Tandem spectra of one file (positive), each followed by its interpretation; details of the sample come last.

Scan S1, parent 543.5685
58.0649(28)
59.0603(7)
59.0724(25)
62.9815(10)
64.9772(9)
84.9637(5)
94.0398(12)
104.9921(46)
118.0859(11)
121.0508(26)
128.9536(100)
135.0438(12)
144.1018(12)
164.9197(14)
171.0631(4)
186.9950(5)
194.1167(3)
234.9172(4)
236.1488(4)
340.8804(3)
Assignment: Small ions: 144.1018 C7H14NO2+, 121.0508 C5H5N4+, 118.0859 C5H12NO2+, 94.0398 C4H4N3+, 59.0603 C2H7N2+, 58.0649 C3H8N+. Formula: undetermined. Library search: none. Observed at 1.5 min.

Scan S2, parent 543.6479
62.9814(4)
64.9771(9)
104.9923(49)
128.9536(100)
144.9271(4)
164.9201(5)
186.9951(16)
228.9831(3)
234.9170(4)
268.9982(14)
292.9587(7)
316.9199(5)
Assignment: Reads as inorganic or metal-containing ion. Observed at 1.4 min.

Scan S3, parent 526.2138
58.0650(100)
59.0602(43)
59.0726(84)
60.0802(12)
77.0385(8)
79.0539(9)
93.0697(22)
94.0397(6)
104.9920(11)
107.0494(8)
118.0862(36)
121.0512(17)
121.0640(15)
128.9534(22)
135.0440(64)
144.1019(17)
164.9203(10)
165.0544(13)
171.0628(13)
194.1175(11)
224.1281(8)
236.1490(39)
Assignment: Small ions: 144.1019 C7H14NO2+, 121.0512 C5H5N4+, 118.0862 C5H12NO2+, 107.0494 C7H7O+, 94.0397 C4H4N3+, 93.0697 C7H9+, 79.0539 C6H7+, 77.0385 C6H5+, 59.0602 C2H7N2+, 58.0650 C3H8N+. Formula candidates: C22H32N5O10+ 0.12. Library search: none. Observed at 1.1 min.

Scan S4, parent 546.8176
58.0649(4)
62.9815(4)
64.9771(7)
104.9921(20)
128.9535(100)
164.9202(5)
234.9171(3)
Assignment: Reads as inorganic or metal-containing ion. Observed at 1.4 min.

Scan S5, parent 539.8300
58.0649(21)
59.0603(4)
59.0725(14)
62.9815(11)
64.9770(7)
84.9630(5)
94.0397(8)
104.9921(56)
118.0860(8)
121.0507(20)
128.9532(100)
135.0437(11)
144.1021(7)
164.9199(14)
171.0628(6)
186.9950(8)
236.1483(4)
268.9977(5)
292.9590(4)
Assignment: Small ions: 144.1021 C7H14NO2+, 121.0507 C5H5N4+, 118.0860 C5H12NO2+, 94.0397 C4H4N3+, 58.0649 C3H8N+. Formula: undetermined. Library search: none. Observed at 1.4 min.

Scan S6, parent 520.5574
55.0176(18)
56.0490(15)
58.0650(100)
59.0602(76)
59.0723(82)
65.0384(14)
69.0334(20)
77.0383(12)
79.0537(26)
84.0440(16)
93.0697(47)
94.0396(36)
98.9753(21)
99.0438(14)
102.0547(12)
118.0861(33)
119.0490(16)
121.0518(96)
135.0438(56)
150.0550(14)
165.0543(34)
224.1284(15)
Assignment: Small ions: 119.0490 C8H7O+, 118.0861 C5H12NO2+, 102.0547 C4H8NO2+, 99.0438 C5H7O2+, 94.0396 C4H4N3+, 93.0697 C7H9+, 84.0440 C4H6NO+, 77.0383 C6H5+, 69.0334 C4H5O+, 65.0384 C5H5+, 59.0602 C2H7N2+, 58.0650 C3H8N+, 55.0176 C3H3O+. Possible markers: 84.0440 (glutamate or glutamine fragment). Formula: undetermined. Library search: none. Observed at 0.9 min.

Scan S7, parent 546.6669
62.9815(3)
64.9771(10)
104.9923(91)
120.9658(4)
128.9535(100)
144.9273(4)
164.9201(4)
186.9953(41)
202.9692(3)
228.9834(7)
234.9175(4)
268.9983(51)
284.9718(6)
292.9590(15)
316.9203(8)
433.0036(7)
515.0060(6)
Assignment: Reads as inorganic or metal-containing ion. Observed at 1.3 min.

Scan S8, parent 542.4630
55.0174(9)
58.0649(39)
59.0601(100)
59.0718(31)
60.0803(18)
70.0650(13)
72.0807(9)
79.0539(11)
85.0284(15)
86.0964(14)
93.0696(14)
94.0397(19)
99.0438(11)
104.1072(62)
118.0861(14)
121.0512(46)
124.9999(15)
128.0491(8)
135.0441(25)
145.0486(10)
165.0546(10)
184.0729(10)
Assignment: Small ions: 128.0491 C9H6N+, 121.0512 C5H5N4+, 118.0861 C5H12NO2+, 104.1072 C5H14NO+, 99.0438 C5H7O2+, 94.0397 C4H4N3+, 93.0696 C7H9+, 86.0964 C5H12N+, 85.0284 C4H5O2+, 79.0539 C6H7+, 72.0807 C4H10N+, 70.0650 C4H8N+, 59.0601 C2H7N2+, 58.0649 C3H8N+, 55.0174 C3H3O+. Possible markers: 104.1072 (choline), 85.0284 (the acylcarnitine marker). Formula: undetermined. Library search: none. Observed at 1.0 min.

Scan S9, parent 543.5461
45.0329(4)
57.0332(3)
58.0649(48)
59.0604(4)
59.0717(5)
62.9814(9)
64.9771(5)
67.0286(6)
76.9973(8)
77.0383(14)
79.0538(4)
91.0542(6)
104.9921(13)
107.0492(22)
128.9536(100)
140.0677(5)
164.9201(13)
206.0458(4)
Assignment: Small ions: 107.0492 C7H7O+, 91.0542 C7H7+, 77.0383 C6H5+, 58.0649 C3H8N+. Formula: undetermined. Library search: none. Observed at 1.1 min.

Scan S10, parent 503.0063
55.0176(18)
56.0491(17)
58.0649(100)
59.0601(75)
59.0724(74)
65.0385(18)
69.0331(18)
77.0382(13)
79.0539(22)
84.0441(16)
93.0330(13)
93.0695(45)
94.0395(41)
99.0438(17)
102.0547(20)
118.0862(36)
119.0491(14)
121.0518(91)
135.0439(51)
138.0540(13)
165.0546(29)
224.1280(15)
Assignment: Small ions: 118.0862 C5H12NO2+, 102.0547 C4H8NO2+, 99.0438 C5H7O2+, 93.0695 C7H9+, 84.0441 C4H6NO+, 79.0539 C6H7+, 77.0382 C6H5+, 69.0331 C4H5O+, 65.0385 C5H5+, 59.0601 C2H7N2+, 58.0649 C3H8N+, 56.0491 C3H6N+, 55.0176 C3H3O+. Possible markers: 84.0441 (glutamate or glutamine fragment). Formula: undetermined. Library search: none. Observed at 0.9 min.

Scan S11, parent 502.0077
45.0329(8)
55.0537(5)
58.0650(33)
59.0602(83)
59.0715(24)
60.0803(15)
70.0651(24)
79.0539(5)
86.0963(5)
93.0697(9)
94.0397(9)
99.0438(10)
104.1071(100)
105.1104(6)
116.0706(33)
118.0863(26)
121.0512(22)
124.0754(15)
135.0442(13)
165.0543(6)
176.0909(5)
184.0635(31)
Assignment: Small ions: 124.0754 C7H10NO+, 121.0512 C5H5N4+, 118.0863 C5H12NO2+, 116.0706 C5H10NO2+, 104.1071 C5H14NO+, 99.0438 C5H7O2+, 94.0397 C4H4N3+, 93.0697 C7H9+, 86.0963 C5H12N+, 79.0539 C6H7+, 70.0651 C4H8N+, 59.0602 C2H7N2+, 58.0650 C3H8N+. Possible markers: 104.1071 (choline), 70.0651 (proline immonium). Formula: undetermined. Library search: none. Observed at 1.1 min.

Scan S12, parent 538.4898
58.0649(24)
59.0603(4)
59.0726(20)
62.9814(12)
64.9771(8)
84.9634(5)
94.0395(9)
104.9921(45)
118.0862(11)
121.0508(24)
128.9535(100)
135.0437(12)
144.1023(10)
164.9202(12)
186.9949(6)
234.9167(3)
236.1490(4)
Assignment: Small ions: 144.1023 C7H14NO2+, 121.0508 C5H5N4+, 118.0862 C5H12NO2+, 58.0649 C3H8N+. Formula: undetermined. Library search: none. Observed at 1.4 min.

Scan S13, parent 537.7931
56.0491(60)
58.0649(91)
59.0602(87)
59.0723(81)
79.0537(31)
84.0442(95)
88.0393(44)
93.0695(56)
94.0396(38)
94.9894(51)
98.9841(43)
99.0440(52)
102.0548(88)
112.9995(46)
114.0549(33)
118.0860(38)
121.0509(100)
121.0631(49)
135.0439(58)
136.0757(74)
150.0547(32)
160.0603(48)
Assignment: Small ions: 160.0603 C6H10NO4+, 150.0547 C8H8NO2+, 136.0757 C8H10NO+, 121.0509 C5H5N4+, 118.0860 C5H12NO2+, 114.0549 C5H8NO2+, 102.0548 C4H8NO2+, 99.0440 C5H7O2+, 94.0396 C4H4N3+, 93.0695 C7H9+, 88.0393 C3H6NO2+, 84.0442 C4H6NO+, 59.0602 C2H7N2+, 58.0649 C3H8N+, 56.0491 C3H6N+. Possible markers: 136.0757 (tyrosine immonium), 84.0442 (glutamate or glutamine fragment). Formula: undetermined. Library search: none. Observed at 0.8 min.

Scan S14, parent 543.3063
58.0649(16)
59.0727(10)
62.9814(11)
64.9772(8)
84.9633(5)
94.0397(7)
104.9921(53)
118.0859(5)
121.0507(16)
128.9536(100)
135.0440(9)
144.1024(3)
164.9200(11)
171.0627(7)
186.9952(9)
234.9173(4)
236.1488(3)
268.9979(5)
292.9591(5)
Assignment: Small ions: 121.0507 C5H5N4+, 118.0859 C5H12NO2+, 94.0397 C4H4N3+, 58.0649 C3H8N+. Formula: undetermined. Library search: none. Observed at 1.4 min.

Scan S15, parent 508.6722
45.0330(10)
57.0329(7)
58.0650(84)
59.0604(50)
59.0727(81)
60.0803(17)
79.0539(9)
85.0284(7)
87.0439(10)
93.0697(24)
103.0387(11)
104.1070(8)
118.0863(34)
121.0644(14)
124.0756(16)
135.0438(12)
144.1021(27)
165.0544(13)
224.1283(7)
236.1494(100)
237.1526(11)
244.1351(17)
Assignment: Small ions: 144.1021 C7H14NO2+, 124.0756 C7H10NO+, 118.0863 C5H12NO2+, 104.1070 C5H14NO+, 103.0387 C4H7O3+, 93.0697 C7H9+, 87.0439 C4H7O2+, 85.0284 C4H5O2+, 79.0539 C6H7+, 59.0604 C2H7N2+, 58.0650 C3H8N+. Formula: undetermined. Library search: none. Observed at 1.1 min.

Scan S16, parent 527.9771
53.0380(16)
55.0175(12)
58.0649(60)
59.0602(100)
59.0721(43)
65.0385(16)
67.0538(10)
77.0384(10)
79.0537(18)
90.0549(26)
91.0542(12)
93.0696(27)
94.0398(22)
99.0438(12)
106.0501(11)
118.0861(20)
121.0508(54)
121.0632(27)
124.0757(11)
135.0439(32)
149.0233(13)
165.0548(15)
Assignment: Small ions: 124.0757 C7H10NO+, 121.0508 C5H5N4+, 118.0861 C5H12NO2+, 106.0501 C3H8NO3+, 99.0438 C5H7O2+, 94.0398 C4H4N3+, 93.0696 C7H9+, 91.0542 C7H7+, 90.0549 C3H8NO2+, 77.0384 C6H5+, 65.0385 C5H5+, 59.0602 C2H7N2+, 58.0649 C3H8N+, 55.0175 C3H3O+. Formula: undetermined. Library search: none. Observed at 1.0 min.

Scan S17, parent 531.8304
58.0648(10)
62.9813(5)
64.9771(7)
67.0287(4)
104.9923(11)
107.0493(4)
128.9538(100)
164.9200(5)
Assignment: Reads as inorganic or metal-containing ion. Observed at 1.4 min.

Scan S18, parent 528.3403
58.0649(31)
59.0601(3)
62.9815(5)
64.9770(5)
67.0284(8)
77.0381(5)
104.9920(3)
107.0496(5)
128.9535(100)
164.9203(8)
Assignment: Small ions: 107.0496 C7H7O+, 58.0649 C3H8N+. Formula: undetermined. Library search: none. Observed at 1.5 min.

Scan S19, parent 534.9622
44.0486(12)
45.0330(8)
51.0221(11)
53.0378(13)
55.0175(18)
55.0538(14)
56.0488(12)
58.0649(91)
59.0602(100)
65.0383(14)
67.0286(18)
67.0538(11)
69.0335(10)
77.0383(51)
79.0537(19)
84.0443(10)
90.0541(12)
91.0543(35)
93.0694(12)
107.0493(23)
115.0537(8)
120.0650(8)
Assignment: Small ions: 107.0493 C7H7O+, 91.0543 C7H7+, 84.0443 C4H6NO+, 77.0383 C6H5+, 69.0335 C4H5O+, 67.0538 C5H7+, 65.0383 C5H5+, 59.0602 C2H7N2+, 58.0649 C3H8N+, 55.0175 C3H3O+. Possible markers: 91.0543 (benzyl or tropylium). Formula: undetermined. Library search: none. Observed at 1.0 min.

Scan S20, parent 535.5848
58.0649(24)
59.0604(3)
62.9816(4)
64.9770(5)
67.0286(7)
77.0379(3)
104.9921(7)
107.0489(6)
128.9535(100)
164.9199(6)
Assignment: Small ions: 107.0489 C7H7O+, 58.0649 C3H8N+. Formula: undetermined. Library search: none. Observed at 1.5 min.

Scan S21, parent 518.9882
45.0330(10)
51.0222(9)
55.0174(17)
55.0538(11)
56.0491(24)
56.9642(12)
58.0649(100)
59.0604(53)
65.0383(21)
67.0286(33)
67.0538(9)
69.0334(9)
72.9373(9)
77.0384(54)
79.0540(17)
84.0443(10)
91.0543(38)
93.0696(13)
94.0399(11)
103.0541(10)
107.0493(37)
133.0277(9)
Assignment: Small ions: 107.0493 C7H7O+, 103.0541 C8H7+, 94.0399 C4H4N3+, 93.0696 C7H9+, 91.0543 C7H7+, 84.0443 C4H6NO+, 79.0540 C6H7+, 77.0384 C6H5+, 69.0334 C4H5O+, 67.0538 C5H7+, 65.0383 C5H5+, 59.0604 C2H7N2+, 58.0649 C3H8N+, 56.0491 C3H6N+, 55.0538 C4H7+, 55.0174 C3H3O+. Possible markers: 91.0543 (benzyl or tropylium). Formula: undetermined. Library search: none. Observed at 0.9 min.

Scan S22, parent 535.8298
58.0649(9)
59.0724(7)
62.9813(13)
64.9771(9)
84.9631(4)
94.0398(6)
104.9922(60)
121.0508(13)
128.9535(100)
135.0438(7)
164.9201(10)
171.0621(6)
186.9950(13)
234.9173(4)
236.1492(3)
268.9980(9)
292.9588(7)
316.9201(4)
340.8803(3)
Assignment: Small ions: 121.0508 C5H5N4+, 94.0398 C4H4N3+, 58.0649 C3H8N+. Formula: undetermined. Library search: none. Observed at 1.4 min.

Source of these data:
Organism listed for the study: Water
Preparation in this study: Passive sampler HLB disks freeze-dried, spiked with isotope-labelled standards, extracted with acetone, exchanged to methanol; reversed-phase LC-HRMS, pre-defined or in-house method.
Sample metadata: material: river water passive sampler extract; method: pre-defined method, reversed-phase LC-HRMS
MassIVE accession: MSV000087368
